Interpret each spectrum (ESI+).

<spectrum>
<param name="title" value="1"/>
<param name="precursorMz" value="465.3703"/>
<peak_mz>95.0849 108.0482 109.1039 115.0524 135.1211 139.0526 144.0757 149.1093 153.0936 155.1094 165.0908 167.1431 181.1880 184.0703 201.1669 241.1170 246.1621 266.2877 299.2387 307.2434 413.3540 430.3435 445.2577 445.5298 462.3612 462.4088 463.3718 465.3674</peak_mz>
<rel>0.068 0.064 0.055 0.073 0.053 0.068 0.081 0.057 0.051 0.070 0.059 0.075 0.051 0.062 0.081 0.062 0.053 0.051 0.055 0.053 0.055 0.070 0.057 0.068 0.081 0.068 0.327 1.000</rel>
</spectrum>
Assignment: Composition C30H50NaO2+; not identified further. Another ion of the same compound would help confirm this. Elutes at 11.0 min.

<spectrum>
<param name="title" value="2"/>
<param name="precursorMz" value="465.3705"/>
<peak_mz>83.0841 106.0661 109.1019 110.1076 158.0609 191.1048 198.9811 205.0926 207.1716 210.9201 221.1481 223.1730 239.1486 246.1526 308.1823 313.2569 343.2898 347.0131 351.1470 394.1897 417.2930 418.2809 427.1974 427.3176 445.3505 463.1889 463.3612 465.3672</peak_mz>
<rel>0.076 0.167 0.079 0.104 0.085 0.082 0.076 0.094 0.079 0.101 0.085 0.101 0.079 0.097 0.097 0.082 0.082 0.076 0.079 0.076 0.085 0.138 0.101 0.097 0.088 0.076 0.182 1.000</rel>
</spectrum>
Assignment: Ion formula probably C30H50NaO2+. Another ion of the same compound would help confirm this. Elutes at 11.0 min.

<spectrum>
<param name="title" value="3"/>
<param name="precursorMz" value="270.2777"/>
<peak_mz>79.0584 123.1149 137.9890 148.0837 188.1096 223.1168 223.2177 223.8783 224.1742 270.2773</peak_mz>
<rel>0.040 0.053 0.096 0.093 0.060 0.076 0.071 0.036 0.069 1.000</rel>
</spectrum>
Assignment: Ion formula probably C17H36NO+. Elutes at 11.0 min.

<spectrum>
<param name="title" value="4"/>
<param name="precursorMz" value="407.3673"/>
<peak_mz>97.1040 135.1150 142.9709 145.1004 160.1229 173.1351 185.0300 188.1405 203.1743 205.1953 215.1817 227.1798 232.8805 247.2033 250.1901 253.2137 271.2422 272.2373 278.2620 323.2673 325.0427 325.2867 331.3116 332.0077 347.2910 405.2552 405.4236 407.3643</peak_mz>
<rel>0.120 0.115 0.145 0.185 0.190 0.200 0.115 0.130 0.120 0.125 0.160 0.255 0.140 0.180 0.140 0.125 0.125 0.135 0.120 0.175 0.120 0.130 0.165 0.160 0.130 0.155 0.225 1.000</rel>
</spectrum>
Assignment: Ion formula probably C30H47+. This scan alone may not settle the call. Some main peaks are unassigned, so the spectrum may be mixed. Elutes at 11.0 min.

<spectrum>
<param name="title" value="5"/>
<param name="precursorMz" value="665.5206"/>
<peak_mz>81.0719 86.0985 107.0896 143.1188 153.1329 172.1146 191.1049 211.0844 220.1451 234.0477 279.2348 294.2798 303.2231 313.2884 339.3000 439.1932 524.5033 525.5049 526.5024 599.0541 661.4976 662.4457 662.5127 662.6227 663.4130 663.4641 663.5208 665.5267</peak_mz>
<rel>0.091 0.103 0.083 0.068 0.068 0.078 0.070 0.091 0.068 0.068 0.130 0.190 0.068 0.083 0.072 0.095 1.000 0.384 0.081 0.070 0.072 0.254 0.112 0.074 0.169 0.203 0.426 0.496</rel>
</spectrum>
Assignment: C35H74N2O7P+; most likely C35H73N2O7P as [M+H]+. No structure assigned. This scan alone may not settle the call. Elutes at 11.1 min.
Fragment ions: 191.1049 = C12H15O2+; 294.2798 = C19H36NO+; 313.2884 = C23H37+; 339.3000 = C20H39N2O2+; 524.5033 = C33H66NO3+ loss of C2H8NO4P; 665.5267 = C35H74N2O7P+ (precursor)

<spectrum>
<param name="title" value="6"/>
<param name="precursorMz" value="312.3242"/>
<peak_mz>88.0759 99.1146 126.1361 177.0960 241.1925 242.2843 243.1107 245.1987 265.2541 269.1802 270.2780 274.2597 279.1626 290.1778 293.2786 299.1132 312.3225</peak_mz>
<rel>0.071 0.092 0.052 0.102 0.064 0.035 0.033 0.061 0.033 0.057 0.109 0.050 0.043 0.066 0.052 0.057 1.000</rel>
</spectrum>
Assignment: Ion formula probably C20H42NO+. This scan alone may not settle the call. Elutes at 11.1 min.

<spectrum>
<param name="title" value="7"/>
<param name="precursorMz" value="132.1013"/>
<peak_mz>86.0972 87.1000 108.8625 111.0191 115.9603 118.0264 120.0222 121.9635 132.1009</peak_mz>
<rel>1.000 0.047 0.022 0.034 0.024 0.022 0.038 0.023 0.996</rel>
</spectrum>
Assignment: Tentatively Leucine, CC(C)CC(N)C(=O)O or a related isomer (C6H13NO2, [M+H]+). This scan alone may not settle the call. Elutes at 11.1 min.
Fragment ions: 86.0972 = C5H12N+ loss of CH2O2; 132.1009 = C6H14NO2+ (precursor)
Chance of each structure for C6H13NO2 [M+H]+: Leucine, CC(C)CC(N)C(=O)O (65%); Isoleucine, CCC(C)C(N)C(=O)O (4%); other (31%)

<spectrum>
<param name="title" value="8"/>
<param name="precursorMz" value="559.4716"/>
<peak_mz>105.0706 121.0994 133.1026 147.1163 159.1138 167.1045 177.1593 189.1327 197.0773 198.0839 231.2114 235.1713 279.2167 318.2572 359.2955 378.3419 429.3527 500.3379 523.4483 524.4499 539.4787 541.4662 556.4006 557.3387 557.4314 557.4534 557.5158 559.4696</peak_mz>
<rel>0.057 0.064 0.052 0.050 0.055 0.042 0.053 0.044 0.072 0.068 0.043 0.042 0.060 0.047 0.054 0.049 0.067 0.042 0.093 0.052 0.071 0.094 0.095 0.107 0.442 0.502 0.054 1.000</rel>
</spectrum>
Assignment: Composition C36H63O4+; not identified further. Elutes at 11.2 min.

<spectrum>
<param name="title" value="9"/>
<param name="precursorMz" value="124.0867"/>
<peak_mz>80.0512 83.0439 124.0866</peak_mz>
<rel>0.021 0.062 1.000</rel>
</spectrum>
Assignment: Composition C6H10N3+; not identified further. This scan alone may not settle the call. Elutes at 11.2 min.

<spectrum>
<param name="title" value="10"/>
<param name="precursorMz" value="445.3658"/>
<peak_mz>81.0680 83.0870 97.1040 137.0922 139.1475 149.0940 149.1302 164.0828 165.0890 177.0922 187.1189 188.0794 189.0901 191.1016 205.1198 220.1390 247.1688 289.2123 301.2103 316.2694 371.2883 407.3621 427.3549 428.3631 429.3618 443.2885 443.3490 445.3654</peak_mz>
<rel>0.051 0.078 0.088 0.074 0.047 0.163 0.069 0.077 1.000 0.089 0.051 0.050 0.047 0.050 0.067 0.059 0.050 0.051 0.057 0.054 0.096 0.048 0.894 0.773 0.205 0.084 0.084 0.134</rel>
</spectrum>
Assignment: Ion formula probably C29H49O3+. This scan alone may not settle the call. Elutes at 11.2 min.
Fragment ions: 139.1475 = C10H19+; 165.0890 = C10H13O2+; 189.0901 = C12H13O2+; 205.1198 = C13H17O2+; 247.1688 = C16H23O2+ loss of C13H26O; 427.3549 = C29H47O2+ loss of H2O; 445.3654 = C29H49O3+ (precursor)

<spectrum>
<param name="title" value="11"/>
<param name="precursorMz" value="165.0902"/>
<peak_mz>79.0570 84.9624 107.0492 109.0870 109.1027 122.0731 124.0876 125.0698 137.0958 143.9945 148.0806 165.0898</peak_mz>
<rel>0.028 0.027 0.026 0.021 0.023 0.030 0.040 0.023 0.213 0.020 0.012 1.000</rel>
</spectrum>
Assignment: C10H13O2+; most likely C10H12O2 as [M+H]+. No structure assigned. This scan alone may not settle the call. Elutes at 11.2 min.
Fragment ions: 107.0492 = C7H7O+ loss of C3H6O; 137.0958 = C9H13O+ loss of CO; 165.0898 = C10H13O2+ (precursor)

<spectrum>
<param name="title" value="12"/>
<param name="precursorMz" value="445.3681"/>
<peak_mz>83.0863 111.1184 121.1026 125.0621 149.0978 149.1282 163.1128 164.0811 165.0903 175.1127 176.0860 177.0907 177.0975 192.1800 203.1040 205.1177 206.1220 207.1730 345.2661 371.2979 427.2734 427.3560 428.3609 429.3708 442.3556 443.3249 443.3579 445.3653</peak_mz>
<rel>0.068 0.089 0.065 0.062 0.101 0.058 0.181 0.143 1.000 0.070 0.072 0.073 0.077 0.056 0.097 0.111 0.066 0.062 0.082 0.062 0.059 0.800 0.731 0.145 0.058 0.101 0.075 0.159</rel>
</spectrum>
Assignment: C29H49O3+; most likely C29H48O3 as [M+H]+. No structure assigned. Likely class: Prenol lipids. Elutes at 11.2 min.
Fragment ions: 83.0863 = C6H11+; 165.0903 = C10H13O2+; 177.0907 = C11H13O2+; 207.1730 = C14H23O+; 427.3560 = C29H47O2+ loss of H2O; 445.3653 = C29H49O3+ (precursor)
Chance of each structure for C29H48O3 [M+H]+: Cc1c(C)c2c(c(C)c1O)CC(=O)C(C)(CCCC(C)CCCC(C)CCCC(C)C)O2 (4%); Cc1c(C)c2c(c(C)c1O)CCC(C)(CCCC(C)CCCC(C)CCCC(C)C=O)O2 (in silico) (3%); Cc1c(C)c2c(c(C)c1O)CCC(C)(CCCC(C)CCCC(C)CCCC1(C)CO1)O2 (in silico) (3%); other (90%)

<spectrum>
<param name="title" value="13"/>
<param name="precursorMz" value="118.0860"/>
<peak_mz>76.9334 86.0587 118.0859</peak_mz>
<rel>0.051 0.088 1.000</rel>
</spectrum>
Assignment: Composition C5H12NO2+; not identified further. This scan alone may not settle the call. Elutes at 11.2 min.
Fragment ions: 86.0587 = C4H8NO+ loss of CH4O; 118.0859 = C5H12NO2+ (precursor)

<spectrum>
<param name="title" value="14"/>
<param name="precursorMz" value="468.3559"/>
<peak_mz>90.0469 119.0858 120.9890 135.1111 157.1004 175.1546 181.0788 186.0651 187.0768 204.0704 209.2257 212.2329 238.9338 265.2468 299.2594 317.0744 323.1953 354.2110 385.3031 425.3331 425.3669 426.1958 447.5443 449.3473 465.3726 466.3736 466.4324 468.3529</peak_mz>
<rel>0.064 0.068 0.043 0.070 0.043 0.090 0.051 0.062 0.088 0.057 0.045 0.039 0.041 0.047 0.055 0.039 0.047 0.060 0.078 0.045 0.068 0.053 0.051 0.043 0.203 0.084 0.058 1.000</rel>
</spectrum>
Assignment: By mass alone: 157.1004 C12H13+, 135.1111 C5H15N2O2+, 119.0858 C9H11+. Formula: undetermined. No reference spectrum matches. Elutes at 11.2 min.

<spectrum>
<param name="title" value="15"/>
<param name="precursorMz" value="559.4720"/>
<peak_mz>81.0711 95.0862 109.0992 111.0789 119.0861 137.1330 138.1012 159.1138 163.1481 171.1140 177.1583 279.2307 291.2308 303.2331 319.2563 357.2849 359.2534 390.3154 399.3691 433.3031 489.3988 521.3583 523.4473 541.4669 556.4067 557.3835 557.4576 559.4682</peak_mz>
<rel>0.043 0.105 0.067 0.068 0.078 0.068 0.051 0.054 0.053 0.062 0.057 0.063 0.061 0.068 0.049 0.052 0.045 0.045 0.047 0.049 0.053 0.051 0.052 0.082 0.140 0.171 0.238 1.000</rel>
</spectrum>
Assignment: Ion formula probably C36H63O4+. This scan alone may not settle the call. Elutes at 11.2 min.

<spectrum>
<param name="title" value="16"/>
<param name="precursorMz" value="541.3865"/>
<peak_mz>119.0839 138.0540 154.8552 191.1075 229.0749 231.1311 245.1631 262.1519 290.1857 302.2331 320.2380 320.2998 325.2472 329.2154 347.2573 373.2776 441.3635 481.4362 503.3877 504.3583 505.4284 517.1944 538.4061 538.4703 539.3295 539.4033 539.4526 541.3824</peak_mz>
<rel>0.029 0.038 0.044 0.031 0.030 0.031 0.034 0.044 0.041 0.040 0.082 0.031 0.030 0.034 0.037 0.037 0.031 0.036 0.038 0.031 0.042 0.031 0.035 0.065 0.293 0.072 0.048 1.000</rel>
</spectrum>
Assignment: Ion formula probably C32H54NaO5+. Another ion of the same compound would help confirm this. Elutes at 11.2 min.

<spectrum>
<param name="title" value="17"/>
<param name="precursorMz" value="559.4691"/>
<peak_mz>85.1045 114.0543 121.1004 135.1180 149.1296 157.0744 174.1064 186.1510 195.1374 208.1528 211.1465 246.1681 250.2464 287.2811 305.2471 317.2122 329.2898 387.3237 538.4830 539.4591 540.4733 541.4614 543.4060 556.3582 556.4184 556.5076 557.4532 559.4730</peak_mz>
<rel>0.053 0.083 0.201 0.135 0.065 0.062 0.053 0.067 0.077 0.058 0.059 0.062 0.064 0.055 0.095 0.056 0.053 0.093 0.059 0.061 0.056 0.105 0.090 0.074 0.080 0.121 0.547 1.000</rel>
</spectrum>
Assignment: Ion formula probably C36H63O4+. This scan alone may not settle the call. Elutes at 11.2 min.

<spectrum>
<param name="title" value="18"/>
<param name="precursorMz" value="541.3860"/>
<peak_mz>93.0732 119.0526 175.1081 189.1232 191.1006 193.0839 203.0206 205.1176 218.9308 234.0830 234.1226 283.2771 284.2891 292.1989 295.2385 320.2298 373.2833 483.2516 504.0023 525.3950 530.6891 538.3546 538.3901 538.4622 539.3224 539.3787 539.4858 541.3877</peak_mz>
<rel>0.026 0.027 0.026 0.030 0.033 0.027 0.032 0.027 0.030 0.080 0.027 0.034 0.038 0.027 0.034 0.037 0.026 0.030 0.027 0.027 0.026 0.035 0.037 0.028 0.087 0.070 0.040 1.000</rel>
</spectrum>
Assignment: Ion formula probably C32H54NaO5+. Another ion of the same compound would help confirm this. Elutes at 11.2 min.

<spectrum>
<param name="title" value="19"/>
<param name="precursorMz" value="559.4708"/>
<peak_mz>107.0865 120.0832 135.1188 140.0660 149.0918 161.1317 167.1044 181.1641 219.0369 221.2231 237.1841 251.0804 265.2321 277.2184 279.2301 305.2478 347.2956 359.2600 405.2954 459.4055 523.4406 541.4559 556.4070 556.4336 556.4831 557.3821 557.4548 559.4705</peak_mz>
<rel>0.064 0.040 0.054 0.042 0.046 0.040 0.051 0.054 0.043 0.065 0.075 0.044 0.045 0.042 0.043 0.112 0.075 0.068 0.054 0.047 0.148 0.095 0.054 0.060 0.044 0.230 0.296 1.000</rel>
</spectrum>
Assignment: Ion formula probably C36H63O4+. Elutes at 11.2 min.

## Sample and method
Source: Mus musculus
MS platform: maXis
Preparation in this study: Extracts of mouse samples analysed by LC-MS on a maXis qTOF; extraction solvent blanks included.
Model: STAM
Genotype: IgHEL transgenic
Study: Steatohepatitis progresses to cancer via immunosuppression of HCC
Tags: HCC, NAFLD, NASH
Repository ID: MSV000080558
